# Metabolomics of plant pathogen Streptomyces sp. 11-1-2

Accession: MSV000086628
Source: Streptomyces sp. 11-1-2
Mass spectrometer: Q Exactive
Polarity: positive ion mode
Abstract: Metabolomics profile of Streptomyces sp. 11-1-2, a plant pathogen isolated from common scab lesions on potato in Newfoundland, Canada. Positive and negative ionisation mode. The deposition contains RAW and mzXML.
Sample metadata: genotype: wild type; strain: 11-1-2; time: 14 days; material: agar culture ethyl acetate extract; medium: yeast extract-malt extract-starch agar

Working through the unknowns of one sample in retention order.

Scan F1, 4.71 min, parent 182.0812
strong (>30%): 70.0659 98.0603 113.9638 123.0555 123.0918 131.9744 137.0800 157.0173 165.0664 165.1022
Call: Ion C9H12NO3+, likely [M+H]+ of C9H11NO3; structure open. Some main peaks are unassigned, so the spectrum may be mixed.

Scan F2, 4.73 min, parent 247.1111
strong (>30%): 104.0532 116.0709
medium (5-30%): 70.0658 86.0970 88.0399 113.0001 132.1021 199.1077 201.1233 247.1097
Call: [M+H]+ of C10H18N2O3S; a weak lead is Methionylproline, CSCCC(N)C(=O)N1CCCC1C(=O)O or something close to it. (p = 0.68).
Possible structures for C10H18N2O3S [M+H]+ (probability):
- 0.68 Methionylproline, CSCCC(N)C(=O)N1CCCC1C(=O)O
- 0.32 other
Peak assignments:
- m/z 70.0658 C4H8N+ (C6H11NO3S lost)
- m/z 86.0970 C5H12N+ (C5H7NO3S lost)
- m/z 88.0399 C3H6NO2+ (C7H13NOS lost)
- m/z 104.0532 C4H10NS+ (C6H9NO3 lost)
- m/z 116.0709 C5H10NO2+ (C5H9NOS lost)
- m/z 132.1021 C6H14NO2+ (C4H5NOS lost)
- m/z 199.1077 C9H15N2O3+ (CH4S lost)
- m/z 201.1233 C9H17N2O3+ (CH2S lost)
- m/z 247.1097 precursor

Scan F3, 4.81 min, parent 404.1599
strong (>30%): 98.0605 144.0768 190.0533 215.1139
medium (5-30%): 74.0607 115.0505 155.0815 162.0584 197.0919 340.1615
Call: Fragments with one fitting formula: 155.0815 C7H11N2O2+, 144.0768 C5H10N3O2+, 115.0505 C4H7N2O2+, 98.0605 C5H8NO+. Tentative formulas, best first: C15H26N5O6S+, score 0.36.

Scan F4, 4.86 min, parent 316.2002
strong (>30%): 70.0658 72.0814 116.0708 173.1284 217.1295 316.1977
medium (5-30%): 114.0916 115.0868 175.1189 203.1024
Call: Fragments with one fitting formula: 173.1284 C8H17N2O2+, 116.0708 C5H10NO2+, 115.0868 C5H11N2O+, 114.0916 C6H12NO+.

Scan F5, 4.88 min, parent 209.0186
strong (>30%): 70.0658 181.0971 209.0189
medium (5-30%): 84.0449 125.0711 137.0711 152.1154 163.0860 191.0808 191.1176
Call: Fragments with one fitting formula: 84.0449 C4H6NO+. Commonly read as 84.0449 (glutamate or glutamine fragment), though other structures fit.

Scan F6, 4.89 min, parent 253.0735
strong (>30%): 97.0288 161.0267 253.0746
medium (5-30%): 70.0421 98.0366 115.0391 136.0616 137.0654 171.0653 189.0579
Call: Mass differences fit CH2O2 + H2O to 189.0579. Fragments with one fitting formula: 115.0391 C5H7O3+, 97.0288 C5H5O2+. Tentative formulas, best first: C9H17O6S+, score 0.40.

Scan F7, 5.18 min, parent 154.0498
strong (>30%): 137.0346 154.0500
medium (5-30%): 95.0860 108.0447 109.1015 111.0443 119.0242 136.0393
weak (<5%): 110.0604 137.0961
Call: Ion C7H8NO3+, likely [M+H]+ of C7H7NO3; structure open.

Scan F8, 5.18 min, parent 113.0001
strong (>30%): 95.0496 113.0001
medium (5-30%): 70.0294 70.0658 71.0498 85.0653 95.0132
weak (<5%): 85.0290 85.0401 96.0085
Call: Not annotated.

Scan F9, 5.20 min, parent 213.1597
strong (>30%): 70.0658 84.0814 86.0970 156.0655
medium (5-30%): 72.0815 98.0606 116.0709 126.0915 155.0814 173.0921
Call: Ion C11H21N2O2+, likely [M+H]+ of C11H20N2O2; structure open. (p = 0.77).
Possible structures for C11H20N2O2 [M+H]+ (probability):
- 0.32 1,4'-Bipiperidine-1'-carboxylic acid, O=C(O)N1CCC(N2CCCCC2)CC1
- 0.68 other
Peak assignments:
- m/z 70.0658 C4H8N+ (C7H13NO2 lost)
- m/z 72.0815 C4H10N+ (C7H11NO2 lost)
- m/z 84.0814 C5H10N+ (C6H11NO2 lost)
- m/z 86.0970 C5H12N+ (C6H9NO2 lost)
- m/z 98.0606 C5H8NO+ (C6H13NO lost)
- m/z 116.0709 C5H10NO2+ (C6H11N lost)
- m/z 126.0915 C7H12NO+ (C4H9NO lost)
- m/z 155.0814 C7H11N2O2+ (C4H10 lost)

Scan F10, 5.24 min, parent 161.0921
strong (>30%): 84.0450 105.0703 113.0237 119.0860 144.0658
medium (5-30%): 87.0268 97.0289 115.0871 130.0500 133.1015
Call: Ion C6H13N2O3+, likely [M+H]+ of C6H12N2O3; structure open.

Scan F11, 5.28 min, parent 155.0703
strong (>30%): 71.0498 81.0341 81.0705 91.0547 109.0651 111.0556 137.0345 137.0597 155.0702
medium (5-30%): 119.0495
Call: Mass differences fit H2O to 137.0597, CH2O2 to 109.0651, CH2O2 + H2O to 91.0547, C2H2O3 to 81.0705. Fragments with one fitting formula: 111.0556 C5H7N2O+, 109.0651 C7H9O+, 91.0547 C7H7+, 81.0705 C6H9+, 81.0341 C5H5O+. Commonly read as 91.0547 (benzyl or tropylium), though other structures fit.

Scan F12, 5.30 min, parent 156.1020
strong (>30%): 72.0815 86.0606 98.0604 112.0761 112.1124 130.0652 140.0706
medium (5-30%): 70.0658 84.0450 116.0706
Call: Ion C8H14NO2+, likely [M+H]+ of C8H13NO2; structure open. (p = 0.77).
Peak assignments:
- m/z 70.0658 C4H8N+ (C4H6O2 lost)
- m/z 72.0815 C4H10N+ (C4H4O2 lost)
- m/z 84.0450 C4H6NO+ (C4H8O lost)
- m/z 86.0606 C4H8NO+ (C4H6O lost)
- m/z 98.0604 C5H8NO+ (C3H6O lost)
- m/z 112.0761 C6H10NO+ (C2H4O lost)
- m/z 112.1124 C7H14N+ (CO2 lost)
- m/z 116.0706 C5H10NO2+ (C3H4 lost)
- m/z 140.0706 C7H10NO2+ (CH4 lost)

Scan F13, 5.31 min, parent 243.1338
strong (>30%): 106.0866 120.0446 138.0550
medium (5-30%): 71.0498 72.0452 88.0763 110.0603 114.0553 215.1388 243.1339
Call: Ion C11H19N2O4+, likely [M+H]+ of C11H18N2O4; structure open. (p = 0.74).
Peak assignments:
- m/z 71.0498 C4H7O+ (C7H12N2O3 lost)
- m/z 72.0452 C3H6NO+ (C8H13NO3 lost)
- m/z 88.0763 C4H10NO+ (C7H9NO3 lost)
- m/z 106.0866 C4H12NO2+ (C7H7NO2 lost)
- m/z 110.0603 C6H8NO+ (C5H11NO3 lost)
- m/z 114.0553 C5H8NO2+ (C6H11NO2 lost)
- m/z 120.0446 C7H6NO+ (C4H13NO3 lost)
- m/z 138.0550 C7H8NO2+ (C4H11NO2 lost)
- m/z 215.1388 C10H19N2O3+ (CO lost)
- m/z 243.1339 precursor

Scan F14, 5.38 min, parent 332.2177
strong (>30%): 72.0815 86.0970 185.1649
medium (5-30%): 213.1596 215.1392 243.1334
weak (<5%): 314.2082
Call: [M+H]+ of C15H29N3O5; a weak lead is Leu-Val-Thr, CC(C)CC(N)C(=O)NC(C(=O)NC(C(=O)O)C(C)O)C(C)C or something close to it. (p = 0.50).
Possible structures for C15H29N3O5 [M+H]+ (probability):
- 0.09 Leu-Val-Thr, CC(C)CC(N)C(=O)NC(C(=O)NC(C(=O)O)C(C)O)C(C)C
- 0.05 Val-Leu-Thr, CC(C)CC(NC(=O)C(N)C(C)C)C(=O)NC(C(=O)O)C(C)O
- 0.04 Ile-Val-Thr, CCC(C)C(N)C(=O)NC(C(=O)NC(C(=O)O)C(C)O)C(C)C
- 0.82 other
Peak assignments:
- m/z 72.0815 C4H10N+
- m/z 86.0970 C5H12N+
- m/z 185.1649 C10H21N2O+ (C5H9NO4 lost)
- m/z 213.1596 C11H21N2O2+ (C4H9NO3 lost)
- m/z 215.1392 C10H19N2O3+ (C5H11NO2 lost)
- m/z 243.1334 C11H19N2O4+ (C4H11NO lost)
- m/z 314.2082 C15H28N3O4+ (H2O lost)

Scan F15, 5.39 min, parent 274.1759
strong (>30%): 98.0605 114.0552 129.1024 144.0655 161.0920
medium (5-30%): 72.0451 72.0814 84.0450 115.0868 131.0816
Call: Ion C12H24N3O4+, likely [M+H]+ of C12H23N3O4; structure open. A better scan would help confirm this. (p = 0.74).
Possible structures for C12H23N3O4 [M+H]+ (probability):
- 0.33 Gly-Val-Val, CC(C)C(NC(=O)C(NC(=O)CN)C(C)C)C(=O)O
- 0.03 Val-Gly-Val, CC(C)C(N)C(=O)NCC(=O)NC(C(=O)O)C(C)C
- 0.64 other
Peak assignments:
- m/z 72.0451 C3H6NO+
- m/z 72.0814 C4H10N+
- m/z 84.0450 C4H6NO+ (C8H18N2O3 lost)
- m/z 98.0605 C5H8NO+ (C7H16N2O3 lost)
- m/z 114.0552 C5H8NO2+ (C7H16N2O2 lost)
- m/z 115.0868 C5H11N2O+ (C7H13NO3 lost)
- m/z 129.1024 C6H13N2O+ (C6H11NO3 lost)
- m/z 131.0816 C5H11N2O2+ (C7H13NO2 lost)
- m/z 144.0655 C6H10NO3+ (C6H14N2O lost)
- m/z 161.0920 C6H13N2O3+ (C6H11NO lost)

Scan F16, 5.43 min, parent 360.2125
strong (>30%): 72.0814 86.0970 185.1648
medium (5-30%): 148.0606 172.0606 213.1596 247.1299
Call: [M+H]+ of C16H29N3O6; a weak lead is Ile-Val-Glu, CCC(C)C(N)C(=O)NC(C(=O)NC(CCC(=O)O)C(=O)O)C(C)C or something close to it. Class: Polypeptides. (p = 0.52).
Possible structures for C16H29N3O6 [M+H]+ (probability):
- 0.29 Ile-Val-Glu, CCC(C)C(N)C(=O)NC(C(=O)NC(CCC(=O)O)C(=O)O)C(C)C
- 0.06 Leu-Val-Glu, CC(C)CC(N)C(=O)NC(C(=O)NC(CCC(=O)O)C(=O)O)C(C)C
- 0.04 Val-Ile-Glu, CCC(C)C(NC(=O)C(N)C(C)C)C(=O)NC(CCC(=O)O)C(=O)O
- 0.61 other
Peak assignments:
- m/z 72.0814 C4H10N+
- m/z 86.0970 C5H12N+
- m/z 148.0606 C5H10NO4+
- m/z 172.0606 C7H10NO4+ (C9H20N2O2 lost)
- m/z 185.1648 C10H21N2O+ (C6H9NO5 lost)
- m/z 213.1596 C11H21N2O2+ (C5H9NO4 lost)
- m/z 247.1299 C10H19N2O5+ (C6H11NO lost)

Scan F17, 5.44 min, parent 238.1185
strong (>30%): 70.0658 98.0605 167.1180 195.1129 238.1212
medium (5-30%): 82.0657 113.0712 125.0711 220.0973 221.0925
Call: Mass differences fit NH3 to 221.0925, HNCO to 195.1129. Fragments with one fitting formula: 167.1180 C9H15N2O+, 125.0711 C6H9N2O+, 113.0712 C5H9N2O+, 98.0605 C5H8NO+, 82.0657 C5H8N+.

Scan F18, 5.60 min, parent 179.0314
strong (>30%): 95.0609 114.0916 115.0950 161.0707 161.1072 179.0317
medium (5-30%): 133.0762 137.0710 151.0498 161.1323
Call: No confident match or formula.

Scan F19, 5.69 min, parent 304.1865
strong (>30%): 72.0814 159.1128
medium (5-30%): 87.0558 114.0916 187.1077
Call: [M+H]+ of C13H25N3O5; a weak lead is Ser-Val-Val, CC(C)C(NC(=O)C(NC(=O)C(N)CO)C(C)C)C(=O)O or something close to it. (p = 0.66).
Possible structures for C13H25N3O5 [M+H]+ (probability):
- 0.66 Ser-Val-Val, CC(C)C(NC(=O)C(NC(=O)C(N)CO)C(C)C)C(=O)O
- 0.34 other
Peak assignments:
- m/z 72.0814 C4H10N+
- m/z 87.0558 C3H7N2O+
- m/z 114.0916 C6H12NO+ (C7H14N2O4 lost)
- m/z 159.1128 C7H15N2O2+ (C6H11NO3 lost)
- m/z 187.1077 C8H15N2O3+ (C5H11NO2 lost)

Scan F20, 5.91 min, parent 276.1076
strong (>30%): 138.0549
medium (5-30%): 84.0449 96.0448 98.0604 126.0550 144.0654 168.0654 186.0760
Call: Likely N-Acetylmuramic Acid, CC(=O)NC1C(O)OC(CO)C(O)C1OC(C)C(=O)O or a close isomer (C11H19NO8, [M+H-H2O]+). (p = 0.82).
Possible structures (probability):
- 0.39 N-Acetylmuramic Acid, CC(=O)NC1C(O)OC(CO)C(O)C1OC(C)C(=O)O as [M+H-H2O]+
- 0.13 CC(O)=NC1C2OCC(O2)C(O)C1OC(C)C(=O)O as [M+H]+
- 0.48 other
Peak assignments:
- m/z 84.0449 C4H6NO+ (C7H12O6 lost)
- m/z 96.0448 C5H6NO+ (C6H12O6 lost)
- m/z 98.0604 C5H8NO+ (C6H10O6 lost)
- m/z 126.0550 C6H8NO2+ (C5H10O5 lost)
- m/z 138.0549 C7H8NO2+ (C4H10O5 lost)
- m/z 144.0654 C6H10NO3+ (C5H8O4 lost)
- m/z 168.0654 C8H10NO3+ (C3H8O4 lost)
- m/z 186.0760 C8H12NO4+ (C3H6O3 lost)

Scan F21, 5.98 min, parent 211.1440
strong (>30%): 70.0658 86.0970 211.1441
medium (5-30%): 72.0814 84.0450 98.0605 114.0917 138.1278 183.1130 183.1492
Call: [M+H]+ of C11H18N2O2; a weak lead is Cyclo(proline-leucine), CC(C)CC1NC(=O)C2CCCN2C1=O or something close to it. (p = 0.68).
Possible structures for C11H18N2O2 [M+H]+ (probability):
- 0.68 Cyclo(proline-leucine), CC(C)CC1NC(=O)C2CCCN2C1=O
- 0.32 other
Peak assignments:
- m/z 70.0658 C4H8N+ (C7H11NO2 lost)
- m/z 72.0814 C4H10N+ (C7H9NO2 lost)
- m/z 84.0450 C4H6NO+ (C7H13NO lost)
- m/z 86.0970 C5H12N+ (C6H7NO2 lost)
- m/z 98.0605 C5H8NO+ (C6H11NO lost)
- m/z 114.0917 C6H12NO+ (C5H7NO lost)
- m/z 138.1278 C9H16N+ (C2H3NO2 lost)
- m/z 183.1130 C9H15N2O2+ (C2H4 lost)
- m/z 183.1492 C10H19N2O+ (CO lost)
- m/z 211.1441 precursor

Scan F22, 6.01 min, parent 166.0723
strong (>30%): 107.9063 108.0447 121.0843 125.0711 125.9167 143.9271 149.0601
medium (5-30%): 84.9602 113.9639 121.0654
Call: Ion formula probably C6H8N5O+. This spectrum alone may not be enough to confirm it. Some main peaks are unassigned, so the spectrum may be mixed.

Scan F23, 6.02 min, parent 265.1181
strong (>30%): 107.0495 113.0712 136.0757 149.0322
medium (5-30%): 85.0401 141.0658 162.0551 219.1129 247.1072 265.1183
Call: Ion C13H17N2O4+, likely [M+H]+ of C13H16N2O4; structure open. (p = 0.91).
Possible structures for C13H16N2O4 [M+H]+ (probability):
- 0.43 CC(O)C1NC(=O)C(Cc2ccc(O)cc2)NC1=O
- 0.57 other
Peak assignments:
- m/z 85.0401 C3H5N2O+ (C10H12O3 lost)
- m/z 107.0495 C7H7O+ (C6H10N2O3 lost)
- m/z 113.0712 C5H9N2O+ (C8H8O3 lost)
- m/z 136.0757 C8H10NO+ (C5H7NO3 lost)
- m/z 141.0658 C6H9N2O2+ (C7H8O2 lost)
- m/z 162.0551 C9H8NO2+ (C4H9NO2 lost)
- m/z 219.1129 C12H15N2O2+ (CH2O2 lost)
- m/z 247.1072 C13H15N2O3+ (H2O lost)
- m/z 265.1183 precursor

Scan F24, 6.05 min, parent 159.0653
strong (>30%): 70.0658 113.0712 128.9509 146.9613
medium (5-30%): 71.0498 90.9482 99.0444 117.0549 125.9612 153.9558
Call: Mass differences fit C2H2O to 117.0549, C2H4O2 to 99.0444. Fragments with one fitting formula: 117.0549 C5H9O3+, 113.0712 C5H9N2O+, 99.0444 C5H7O2+.

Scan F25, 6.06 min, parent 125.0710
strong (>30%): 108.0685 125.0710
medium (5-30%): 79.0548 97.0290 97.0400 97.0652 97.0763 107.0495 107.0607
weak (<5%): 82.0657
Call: Ion C6H9N2O+, likely [M+H]+ of C6H8N2O; structure open. (p = 0.75).
Peak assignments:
- m/z 82.0657 C5H8N+ (HNCO lost)
- m/z 97.0400 C4H5N2O+ (C2H4 lost)
- m/z 97.0763 C5H9N2+ (CO lost)
- m/z 107.0607 C6H7N2+ (H2O lost)
- m/z 108.0685 C6H8N2+•
- m/z 125.0710 precursor

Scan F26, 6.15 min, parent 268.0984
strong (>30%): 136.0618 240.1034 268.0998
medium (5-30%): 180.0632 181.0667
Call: Mass differences fit CO to 240.1034. Fragments with one fitting formula: 136.0618 C5H6N5+. Commonly read as 136.0618 (protonated adenine), though other structures fit.

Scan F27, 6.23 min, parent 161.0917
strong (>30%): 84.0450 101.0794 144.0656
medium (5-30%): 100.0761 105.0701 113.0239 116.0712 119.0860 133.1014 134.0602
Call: Ion formula probably C6H13N2O3+. This ion alone may not settle the call. (p = 0.75).
Peak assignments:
- m/z 84.0450 C4H6NO+ (C2H7NO2 lost)
- m/z 100.0761 C5H10NO+ (CH3NO2 lost)
- m/z 116.0712 C5H10NO2+ (CH3NO lost)
- m/z 144.0656 C6H10NO3+ (NH3 lost)

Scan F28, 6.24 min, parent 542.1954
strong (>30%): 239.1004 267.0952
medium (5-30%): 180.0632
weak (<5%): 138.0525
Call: Tentative formulas, best first: C27H32N3O7S+, score 0.29.

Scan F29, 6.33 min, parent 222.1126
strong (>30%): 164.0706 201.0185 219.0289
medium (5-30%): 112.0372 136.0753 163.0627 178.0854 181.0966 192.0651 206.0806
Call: Ion formula probably C12H16NO3+. Some main peaks are unassigned, so the spectrum may be mixed.

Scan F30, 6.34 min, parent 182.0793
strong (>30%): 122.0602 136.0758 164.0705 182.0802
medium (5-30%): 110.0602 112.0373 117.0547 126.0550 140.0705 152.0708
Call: Ion formula probably C7H13NNaO3+. This spectrum alone may not be enough to confirm it.

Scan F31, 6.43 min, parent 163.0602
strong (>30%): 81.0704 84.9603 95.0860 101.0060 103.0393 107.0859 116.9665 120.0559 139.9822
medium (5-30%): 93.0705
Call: Ion formula probably C6H11O5+.

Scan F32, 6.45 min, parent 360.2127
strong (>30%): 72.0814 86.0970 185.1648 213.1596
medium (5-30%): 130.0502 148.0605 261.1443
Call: [M+H]+ of C16H29N3O6; a weak lead is Ile-Val-Glu, CCC(C)C(N)C(=O)NC(C(=O)NC(CCC(=O)O)C(=O)O)C(C)C or something close to it. (p = 0.52).
Possible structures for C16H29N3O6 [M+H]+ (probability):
- 0.29 Ile-Val-Glu, CCC(C)C(N)C(=O)NC(C(=O)NC(CCC(=O)O)C(=O)O)C(C)C
- 0.06 Leu-Val-Glu, CC(C)CC(N)C(=O)NC(C(=O)NC(CCC(=O)O)C(=O)O)C(C)C
- 0.04 Val-Ile-Glu, CCC(C)C(NC(=O)C(N)C(C)C)C(=O)NC(CCC(=O)O)C(=O)O
- 0.61 other
Peak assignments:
- m/z 72.0814 C4H10N+
- m/z 86.0970 C5H12N+
- m/z 130.0502 C5H8NO3+
- m/z 148.0605 C5H10NO4+
- m/z 185.1648 C10H21N2O+ (C6H9NO5 lost)
- m/z 213.1596 C11H21N2O2+ (C5H9NO4 lost)
- m/z 261.1443 C11H21N2O5+ (C5H9NO lost)

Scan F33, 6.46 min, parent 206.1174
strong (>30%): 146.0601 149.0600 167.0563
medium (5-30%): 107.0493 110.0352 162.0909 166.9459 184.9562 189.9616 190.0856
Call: Ion C12H16NO2+, likely [M+H]+ of C12H15NO2; structure open. Some main peaks are unassigned, so the spectrum may be mixed.

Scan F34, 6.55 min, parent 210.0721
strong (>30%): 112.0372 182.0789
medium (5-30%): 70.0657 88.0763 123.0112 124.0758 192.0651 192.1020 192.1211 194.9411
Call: Fragments with one fitting formula: 124.0758 C7H10NO+.
